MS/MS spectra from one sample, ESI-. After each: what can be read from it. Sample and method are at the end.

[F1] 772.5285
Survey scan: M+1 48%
327.233 ... 100 <C22H31O2-> / 78.959 ... 52 <O3P-> / 283.245 ... 47 / 772.532 ... 44 <C45H75NO7P- (precursor)> / 504.309 ... 36 <C25H47NO7P-> / 253.218 ... 34 <C16H29O2-> / 279.233 ... 32 <C18H31O2-> / 462.297 ... 26 / 302.297 ... 23 / 59.014 ... 16 <C2H3O2-> / 208.777 ... 11 / 129.902 ... 9 / 605.176 ... 8 / 119.153 ... 8 / 310.850 ... 8 / 63.052 ... 8 / 236.822 ... 7
Interpretation: Ion C45H75NO7P-, likely [M-H]- of C45H76NO7P; structure open. Class: Glycerophospholipids. This scan alone may not settle the call. RT = 14.6 min Collision energy 40.

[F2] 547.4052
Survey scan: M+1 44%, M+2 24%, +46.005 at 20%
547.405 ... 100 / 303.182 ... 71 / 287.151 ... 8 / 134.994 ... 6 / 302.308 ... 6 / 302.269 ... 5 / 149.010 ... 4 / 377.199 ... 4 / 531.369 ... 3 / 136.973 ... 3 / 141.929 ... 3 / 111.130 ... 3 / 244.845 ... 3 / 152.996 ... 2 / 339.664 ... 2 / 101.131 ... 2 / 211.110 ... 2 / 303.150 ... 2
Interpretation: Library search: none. Tentative formulas, best first: C30H59O6S- 0.24. RT = 14.6 min Collision energy 40.

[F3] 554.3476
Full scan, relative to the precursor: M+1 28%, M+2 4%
255.234 ... 100 <C16H31O2-> / 480.313 ... 39 / 302.285 ... 17 / 59.014 ... 15 <C2H3O2-> / 78.959 ... 14 <O3P-> / 205.172 ... 7 / 201.233 ... 7 / 52.083 ... 6
Interpretation: Likely the lipid LPC 16:0 (C24H50NO7P, [M+CH3COO]-). RT = 14.6 min Collision energy 40.

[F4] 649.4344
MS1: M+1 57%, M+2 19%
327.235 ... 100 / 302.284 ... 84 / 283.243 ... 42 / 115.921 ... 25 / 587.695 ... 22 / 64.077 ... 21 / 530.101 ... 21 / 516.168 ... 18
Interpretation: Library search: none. Tentative formulas, best first: C37H61O9- 0.31. RT = 14.6 min Collision energy 40.

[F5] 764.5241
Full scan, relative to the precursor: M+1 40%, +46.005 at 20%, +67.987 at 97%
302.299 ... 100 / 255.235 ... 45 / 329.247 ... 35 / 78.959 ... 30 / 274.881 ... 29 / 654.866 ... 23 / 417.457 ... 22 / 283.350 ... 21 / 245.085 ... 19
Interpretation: Best ion formula, uncertain: C43H75NO8P-. The call may need more than this one scan. RT = 14.6 min Collision energy 40.

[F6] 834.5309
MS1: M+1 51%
78.959 ... 100 <O3P-> / 339.199 ... 74 <C25H25N-•> / 283.264 ... 72 / 302.277 ... 61 / 152.996 ... 53 <C3H6O5P-> / 419.262 ... 46 / 747.494 ... 39 / 249.208 ... 21 <C13H29O4-> / 172.937 ... 21 / 68.062 ... 19
Interpretation: Tentatively the lipid PS 40:6 (C46H78NO10P, [M-H]-). This scan alone may not settle the call. RT = 14.6 min Collision energy 40.

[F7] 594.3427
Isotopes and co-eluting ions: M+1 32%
255.234 ... 100 <C16H31O2-> / 302.276 ... 73 / 99.009 ... 54 <C4H3O3-> / 302.316 ... 48 / 131.035 ... 33 <C5H7O4-> / 272.090 ... 21 / 56.952 ... 20 / 78.959 ... 20 <O3P->
Interpretation: Likely the lipid PC 20:1;O2 (C28H54NO10P, [M-H]-). RT = 14.6 min Collision energy 40.

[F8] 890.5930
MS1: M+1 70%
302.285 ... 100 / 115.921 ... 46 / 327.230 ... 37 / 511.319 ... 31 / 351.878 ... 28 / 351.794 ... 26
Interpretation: Best ion formula, uncertain: C50H85NO10P-. RT = 14.6 min Collision energy 40.

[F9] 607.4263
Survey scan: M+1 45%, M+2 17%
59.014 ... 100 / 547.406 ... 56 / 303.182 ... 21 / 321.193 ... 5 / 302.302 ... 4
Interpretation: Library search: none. Tentative formulas, best first: C32H63O8S- 0.88. Under C32H63O8S-: fragments: 547.406 C30H59O6S-, 321.193 C15H29O7-, 303.182 C15H27O6-, 59.014 C2H3O2-. Mass differences fit C2H4O2 to 547.406. RT = 14.7 min Collision energy 40.

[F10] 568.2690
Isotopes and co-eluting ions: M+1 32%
152.996 ... 100 <C3H6O5P-> / 78.959 ... 58 <O3P-> / 481.237 ... 27 <C25H38O7P- loss of C3H5NO2> / 302.283 ... 5 / 101.025 ... 5 <C4H5O3-> / 96.970 ... 4 <H2O4P-> / 568.268 ... 3 <C28H43NO9P- (precursor)>
Interpretation: Likely the lipid LPS 22:6 (C28H44NO9P, [M-H]-). RT = 14.7 min Collision energy 40.

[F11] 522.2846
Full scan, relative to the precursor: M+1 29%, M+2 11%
152.996 ... 100 <C3H6O5P-> / 78.959 ... 40 <O3P-> / 435.253 ... 30 <C21H40O7P- loss of C3H5NO2> / 504.210 ... 29 / 302.286 ... 9 <C21H36N-> / 96.970 ... 7 <H2O4P-> / 278.000 ... 6 / 522.284 ... 5 <C24H45NO9P- (precursor)> / 409.207 ... 5 / 391.196 ... 5 / 408.210 ... 4 / 390.200 ... 3 / 130.017 ... 2 / 116.929 ... 2 / 171.007 ... 2
Interpretation: Likely the lipid LPS 18:1 (C24H46NO9P, [M-H]-). RT = 14.7 min Collision energy 40.

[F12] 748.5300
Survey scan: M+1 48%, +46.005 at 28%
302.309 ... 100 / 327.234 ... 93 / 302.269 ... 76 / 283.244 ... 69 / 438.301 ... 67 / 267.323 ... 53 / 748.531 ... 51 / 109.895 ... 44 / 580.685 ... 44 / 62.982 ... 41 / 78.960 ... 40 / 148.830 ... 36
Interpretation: Best ion formula, uncertain: C43H75NO7P-. RT = 14.7 min Collision energy 40.

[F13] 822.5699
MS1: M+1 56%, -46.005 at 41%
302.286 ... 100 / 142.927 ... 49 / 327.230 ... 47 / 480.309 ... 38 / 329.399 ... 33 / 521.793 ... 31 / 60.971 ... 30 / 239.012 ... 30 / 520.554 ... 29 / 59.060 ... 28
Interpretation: Best ion formula, uncertain: C46H81NO9P-. This scan alone may not settle the call. RT = 14.7 min Collision energy 40.

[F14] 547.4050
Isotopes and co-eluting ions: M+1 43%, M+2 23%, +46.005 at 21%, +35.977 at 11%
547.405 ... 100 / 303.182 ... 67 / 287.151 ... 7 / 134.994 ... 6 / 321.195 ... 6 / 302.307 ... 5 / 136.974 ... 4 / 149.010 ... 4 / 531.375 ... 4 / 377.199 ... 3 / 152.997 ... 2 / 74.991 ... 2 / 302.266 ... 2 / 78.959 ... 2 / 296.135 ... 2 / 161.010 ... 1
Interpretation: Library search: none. Tentative formulas, best first: C30H59O6S- 0.63. The first would be C30H60O6S as [M-H]-. Under C30H59O6S-: assigned ions: 531.375 C29H55O6S-, 303.182 C15H27O6-, 287.151 C14H23O6-, 149.010 C4H5O6-, 134.994 C3H3O6-. RT = 14.8 min Collision energy 40.

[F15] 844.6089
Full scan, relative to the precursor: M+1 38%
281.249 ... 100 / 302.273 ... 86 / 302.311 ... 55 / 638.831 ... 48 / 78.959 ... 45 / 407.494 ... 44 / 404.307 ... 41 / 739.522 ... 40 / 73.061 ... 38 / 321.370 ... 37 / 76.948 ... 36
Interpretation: Best ion formula, uncertain: C46H87NO10P-. RT = 14.8 min Collision energy 40.

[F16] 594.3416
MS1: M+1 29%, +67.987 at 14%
99.009 ... 100 <C4H3O3-> / 78.959 ... 76 <O3P-> / 302.306 ... 63 <C18H40NO2-> / 255.234 ... 50 <C16H31O2-> / 131.036 ... 47 <C5H7O4-> / 101.025 ... 36 <C4H5O3-> / 165.107 ... 24 / 153.014 ... 21 / 79.054 ... 20
Interpretation: Likely the lipid PC 20:1;O2 (C28H54NO10P, [M-H]-). RT = 14.8 min Collision energy 40.

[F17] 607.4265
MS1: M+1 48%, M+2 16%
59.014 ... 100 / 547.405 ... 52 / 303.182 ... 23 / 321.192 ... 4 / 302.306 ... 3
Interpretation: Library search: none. No confident formula. Mass differences fit C2H4O2 to 547.405. RT = 14.8 min Collision energy 40.

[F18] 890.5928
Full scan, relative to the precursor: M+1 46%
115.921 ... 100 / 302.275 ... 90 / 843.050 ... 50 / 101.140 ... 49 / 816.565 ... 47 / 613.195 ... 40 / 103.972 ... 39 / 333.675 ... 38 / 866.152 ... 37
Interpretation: Best ion formula, uncertain: C50H85NO10P-. Much of the strong signal is not assigned to this ion. RT = 14.8 min Collision energy 40.

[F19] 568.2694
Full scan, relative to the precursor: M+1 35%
152.996 ... 100 <C3H6O5P-> / 78.959 ... 65 <O3P-> / 481.237 ... 30 <C25H38O7P- loss of C3H5NO2> / 302.284 ... 12 / 96.970 ... 5 <H2O4P-> / 510.362 ... 5 / 64.077 ... 4 / 92.927 ... 4
Interpretation: Likely the lipid LPS 22:6 (C28H44NO9P, [M-H]-). RT = 14.9 min Collision energy 40.

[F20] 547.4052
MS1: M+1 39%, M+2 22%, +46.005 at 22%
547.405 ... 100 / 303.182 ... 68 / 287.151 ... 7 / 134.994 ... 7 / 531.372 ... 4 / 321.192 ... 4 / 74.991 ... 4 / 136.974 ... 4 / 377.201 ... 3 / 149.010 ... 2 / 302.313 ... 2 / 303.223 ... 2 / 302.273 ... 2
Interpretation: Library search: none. Tentative formulas, best first: C30H59O6S- 0.45. RT = 14.9 min Collision energy 40.

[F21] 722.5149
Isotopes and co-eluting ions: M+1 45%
303.233 ... 100 <C20H31O2-> / 722.516 ... 32 <C41H73NO7P- (precursor)> / 78.959 ... 29 <O3P-> / 302.273 ... 26 / 302.311 ... 26 / 80.964 ... 22 / 190.192 ... 19 / 716.682 ... 18 / 287.095 ... 18 / 72.941 ... 16
Interpretation: Ion C41H73NO7P-, likely [M-H]- of C41H74NO7P; structure open. Class: Glycerophospholipids. RT = 14.9 min Collision energy 40.

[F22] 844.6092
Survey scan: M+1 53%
302.276 ... 100 / 281.248 ... 85 <C18H33O2-> / 78.959 ... 67 <O3P-> / 588.700 ... 51 / 784.136 ... 51 / 148.979 ... 49 / 321.305 ... 48 / 221.818 ... 41
Interpretation: Best ion formula, uncertain: C46H87NO10P-. Class: Glycerophospholipids. RT = 15.0 min Collision energy 40.

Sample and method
MS platform: Thermo Q Exactive HF hybrid Orbitrap
Sample: run type: pooled QC; chromatography: Reversed phase; Thermo Hypersil GOLD aQ (100 x 2.1mm,1.9um); material: Brain cortex
Study: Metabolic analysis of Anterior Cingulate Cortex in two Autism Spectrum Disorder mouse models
